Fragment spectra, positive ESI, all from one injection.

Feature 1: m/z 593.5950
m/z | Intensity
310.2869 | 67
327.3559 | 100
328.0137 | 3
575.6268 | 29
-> Tentative composition C38H77N2O2+. This scan alone may not settle the call. Some main peaks are unassigned, so the spectrum may be mixed. Observed at 62.7 min.

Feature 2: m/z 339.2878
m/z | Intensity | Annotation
93.0695 | 5 | C7H9+
95.0852 | 20 | C7H11+
97.0645 | 3 | C6H9O+
97.1008 | 15 | C7H13+
99.0800 | 1 | C6H11O+
107.0852 | 6 | C8H11+
109.1009 | 14 | C8H13+
111.0802 | 4 | C7H11O+
111.1166 | 6 | C8H15+
115.0746 | 1 | 
121.1011 | 17 | C9H13+
123.1167 | 5 | C9H15+
125.0960 | 3 | C8H13O+
125.1322 | 1 | C9H17+
135.1167 | 17 | C10H15+
137.1323 | 2 | C10H17+
139.1118 | 4 | C9H15O+
149.1324 | 9 | C11H17+
151.1481 | 2 | C11H19+
153.1273 | 3 | C10H17O+
163.1480 | 4 | C12H19+
165.1635 | 2 | C12H21+
167.1431 | 1 | C11H19O+
177.1635 | 2 | C13H21+
191.1790 | 2 | C14H23+
247.2417 | 6 | C18H31+ loss of C3H8O3
265.2524 | 8 | C18H33O+ loss of C3H6O2
339.2891 | 100 | C21H39O3+ (precursor)
-> Ion C21H39O3+, likely [M+H-H2O]+ of C21H40O4; structure open. Observed at 61.4 min.

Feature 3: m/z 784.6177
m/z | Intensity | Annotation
339.3720 | 17 | 
364.3580 | 8 | C24H46NO+
367.4116 | 5 | 
390.3658 | 47 | 
392.3764 | 3 | 
395.4444 | 15 | 
418.3892 | 21 | C24H52NO4+
421.4395 | 5 | C29H57O+
446.4133 | 100 | 
447.0308 | 3 | 
643.7079 | 8 | 
724.6561 | 4 | 
725.6400 | 3 | 
740.6749 | 3 | 
766.7546 | 18 | 
-> Lipid PE O-40:3 (C45H86NO7P, [M+H]+); chains and positions are not fixed. This scan alone may not settle the call. Observed at 62.9 min.

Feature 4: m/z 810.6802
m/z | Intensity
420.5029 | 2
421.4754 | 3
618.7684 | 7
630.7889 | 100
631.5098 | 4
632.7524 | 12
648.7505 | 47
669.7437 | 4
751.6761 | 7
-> Composition C48H92NO8+; not identified further. This scan alone may not settle the call. Some main peaks are unassigned, so the spectrum may be mixed. Observed at 62.6 min.

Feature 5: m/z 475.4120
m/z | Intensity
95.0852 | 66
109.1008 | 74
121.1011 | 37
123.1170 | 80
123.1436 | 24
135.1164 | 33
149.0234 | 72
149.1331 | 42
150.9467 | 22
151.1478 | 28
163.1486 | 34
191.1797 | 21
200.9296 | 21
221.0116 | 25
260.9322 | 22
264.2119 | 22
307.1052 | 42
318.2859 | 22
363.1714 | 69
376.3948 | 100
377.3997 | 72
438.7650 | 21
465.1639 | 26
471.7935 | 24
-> Tentative composition C31H55O3+. This scan alone may not settle the call. Observed at 62.3 min.

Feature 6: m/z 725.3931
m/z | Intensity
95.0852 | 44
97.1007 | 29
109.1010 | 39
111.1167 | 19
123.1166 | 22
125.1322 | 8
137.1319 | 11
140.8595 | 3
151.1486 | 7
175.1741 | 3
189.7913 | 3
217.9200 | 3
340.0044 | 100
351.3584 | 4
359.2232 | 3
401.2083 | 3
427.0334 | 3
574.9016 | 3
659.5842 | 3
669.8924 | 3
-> Low-mass fragments fit 151.1486 C11H19+, 137.1319 C10H17+, 125.1322 C9H17+, 123.1166 C9H15+, 111.1167 C8H15+, 109.1010 C8H13+, 97.1007 C7H13+, 95.0852 C7H11+. Observed at 62.3 min.

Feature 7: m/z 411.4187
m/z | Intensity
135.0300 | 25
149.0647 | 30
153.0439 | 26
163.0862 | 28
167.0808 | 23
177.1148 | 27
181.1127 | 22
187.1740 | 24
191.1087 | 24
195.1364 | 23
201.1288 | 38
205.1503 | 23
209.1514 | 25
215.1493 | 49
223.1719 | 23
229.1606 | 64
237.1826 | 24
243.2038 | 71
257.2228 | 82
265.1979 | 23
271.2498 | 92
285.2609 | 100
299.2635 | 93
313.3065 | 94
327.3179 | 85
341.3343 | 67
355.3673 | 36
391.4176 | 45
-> Tentative composition C27H55O2+. This scan alone may not settle the call. Some main peaks are unassigned, so the spectrum may be mixed. Observed at 62.6 min.

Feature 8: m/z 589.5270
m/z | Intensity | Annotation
95.0853 | 100 | C7H11+
97.1011 | 51 | C7H13+
109.1009 | 77 | C8H13+
111.1172 | 58 | C8H15+
120.8383 | 26 | 
121.1009 | 43 | C9H13+
123.1163 | 67 | C9H15+
135.1159 | 35 | C10H15+
138.1595 | 22 | 
289.2497 | 37 | C15H33N2O3+
296.3289 | 46 | 
306.2788 | 40 | C20H36NO+
307.2992 | 80 | C21H39O+
323.6539 | 23 | 
324.3595 | 49 | 
374.8668 | 26 | 
378.9310 | 29 | 
406.0280 | 25 | 
453.8130 | 21 | 
571.4770 | 39 | 
-> Tentative composition C37H69N2O3+. This ion alone may not settle the call. Observed at 62.3 min.

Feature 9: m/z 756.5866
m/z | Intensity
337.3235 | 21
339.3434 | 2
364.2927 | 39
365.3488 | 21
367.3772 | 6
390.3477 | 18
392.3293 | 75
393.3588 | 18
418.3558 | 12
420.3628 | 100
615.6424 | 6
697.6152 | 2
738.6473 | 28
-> Tentative composition C43H83NO7P+. This scan alone may not settle the call. Observed at 61.4 min.

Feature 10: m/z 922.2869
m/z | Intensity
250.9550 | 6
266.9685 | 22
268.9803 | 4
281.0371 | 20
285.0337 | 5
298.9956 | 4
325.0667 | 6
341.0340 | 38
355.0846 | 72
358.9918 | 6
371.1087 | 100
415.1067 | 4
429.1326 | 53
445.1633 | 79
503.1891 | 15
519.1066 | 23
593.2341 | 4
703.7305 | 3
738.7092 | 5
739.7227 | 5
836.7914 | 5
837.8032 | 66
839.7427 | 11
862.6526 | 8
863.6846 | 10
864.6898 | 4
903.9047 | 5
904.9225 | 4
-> Reads as siloxane background ion. This scan alone may not settle the call. Observed at 61.9 min.

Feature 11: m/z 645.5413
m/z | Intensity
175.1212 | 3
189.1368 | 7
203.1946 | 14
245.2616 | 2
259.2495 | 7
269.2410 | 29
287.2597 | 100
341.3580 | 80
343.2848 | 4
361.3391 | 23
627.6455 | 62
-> Tentative composition C41H73O5+. This scan alone may not settle the call. Some main peaks are unassigned, so the spectrum may be mixed. Observed at 61.8 min.

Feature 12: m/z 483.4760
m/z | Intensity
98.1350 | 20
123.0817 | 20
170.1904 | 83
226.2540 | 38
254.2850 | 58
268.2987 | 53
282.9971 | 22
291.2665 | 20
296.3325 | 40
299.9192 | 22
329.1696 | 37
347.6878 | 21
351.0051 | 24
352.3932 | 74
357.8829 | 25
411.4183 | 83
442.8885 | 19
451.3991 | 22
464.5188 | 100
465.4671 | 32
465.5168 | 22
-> Tentative composition C31H63O3+. This scan alone may not settle the call. Observed at 62.6 min.

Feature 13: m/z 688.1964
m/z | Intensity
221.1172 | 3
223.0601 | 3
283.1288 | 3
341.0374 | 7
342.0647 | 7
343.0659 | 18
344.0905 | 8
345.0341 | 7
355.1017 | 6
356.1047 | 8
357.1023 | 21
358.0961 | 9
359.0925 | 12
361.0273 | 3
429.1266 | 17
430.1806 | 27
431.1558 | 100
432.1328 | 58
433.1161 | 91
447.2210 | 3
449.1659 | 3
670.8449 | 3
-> Ranked ion formulas (unconfirmed): C34H35NNaO13+ 0.17. Observed at 61.3 min.

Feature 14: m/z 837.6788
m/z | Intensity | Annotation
146.9819 | 94 | C2H5NaO4P+
184.0733 | 8 | 
484.3239 | 3 | 
632.6340 | 20 | 
633.5710 | 5 | 
633.6461 | 5 | 
654.6153 | 100 | 
655.6219 | 31 | 
778.6086 | 13 | C44H86NNaO6P+ loss of C3H9N
779.6159 | 4 | 
-> Composition C47H95N2NaO6P+; not identified further. Observed at 61.6 min.

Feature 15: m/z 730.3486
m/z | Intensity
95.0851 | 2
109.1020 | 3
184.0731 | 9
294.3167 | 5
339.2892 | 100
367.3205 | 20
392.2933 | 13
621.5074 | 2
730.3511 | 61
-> Ranked ion formulas (unconfirmed): C49H48NO5+ 0.09. Observed at 62.2 min.

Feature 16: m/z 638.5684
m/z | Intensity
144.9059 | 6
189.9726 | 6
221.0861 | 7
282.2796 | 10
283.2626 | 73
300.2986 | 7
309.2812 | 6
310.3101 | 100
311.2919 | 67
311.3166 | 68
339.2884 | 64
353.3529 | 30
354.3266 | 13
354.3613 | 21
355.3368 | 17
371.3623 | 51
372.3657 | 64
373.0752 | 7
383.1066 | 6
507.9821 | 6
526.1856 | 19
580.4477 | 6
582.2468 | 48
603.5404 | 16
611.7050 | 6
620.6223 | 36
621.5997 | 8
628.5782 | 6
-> Composition C39H76NO5+; not identified further. Observed at 61.5 min.

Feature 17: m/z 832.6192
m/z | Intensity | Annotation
91.0539 | 16 | C7H7+
93.0696 | 14 | C7H9+
95.0853 | 12 | C7H11+
105.0696 | 10 | C8H9+
107.0853 | 10 | C8H11+
109.1010 | 7 | C8H13+
117.0698 | 11 | C9H9+
119.0853 | 16 | C9H11+
121.1011 | 11 | C9H13+
129.0545 | 10 | C6H9O3+
131.0855 | 16 | C10H11+
133.1012 | 10 | C10H13+
135.1167 | 6 | C10H15+
145.1011 | 10 | C11H13+
147.1169 | 8 | C11H15+
157.1012 | 6 | C12H13+
159.1167 | 10 | C12H15+
184.0732 | 100 | C5H15NO4P+
185.0770 | 9 | 
201.1639 | 9 | C15H21+
348.3618 | 9 | C24H46N+
359.2579 | 72 | C23H35O3+
361.2744 | 6 | C23H37O3+
376.3937 | 25 | C26H50N+
387.2891 | 58 | C25H39O3+
446.3390 | 14 | C24H49NO4P+
474.3703 | 39 | C26H53NO4P+
745.4763 | 6 | 
-> Tentative composition C49H87NO7P+. Observed at 62.0 min.

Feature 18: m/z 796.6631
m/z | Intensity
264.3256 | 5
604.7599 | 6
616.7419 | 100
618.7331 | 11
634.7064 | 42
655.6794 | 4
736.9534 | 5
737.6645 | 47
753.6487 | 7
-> Composition C47H90NO8+; not identified further. This scan alone may not settle the call. Some main peaks are unassigned, so the spectrum may be mixed. Observed at 61.7 min.

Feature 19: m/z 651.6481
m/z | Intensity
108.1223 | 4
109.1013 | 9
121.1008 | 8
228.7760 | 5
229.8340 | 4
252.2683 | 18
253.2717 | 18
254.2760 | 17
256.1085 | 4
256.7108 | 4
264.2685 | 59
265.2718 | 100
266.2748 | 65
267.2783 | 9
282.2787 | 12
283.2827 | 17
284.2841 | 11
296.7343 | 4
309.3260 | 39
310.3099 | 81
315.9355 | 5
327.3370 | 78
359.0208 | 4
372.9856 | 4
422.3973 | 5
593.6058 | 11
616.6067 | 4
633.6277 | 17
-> Reads as inorganic or metal-containing ion. This scan alone may not settle the call. Observed at 62.7 min.

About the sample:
Organism: Homo sapiens
Instrument: LTQ Orbitrap Velos
Material: Calu-3 2B4 cells
Method: lipidomics, positive mode
Treatment: MERS-CoV delta35 mutant infection
Time: 7 hours
Title: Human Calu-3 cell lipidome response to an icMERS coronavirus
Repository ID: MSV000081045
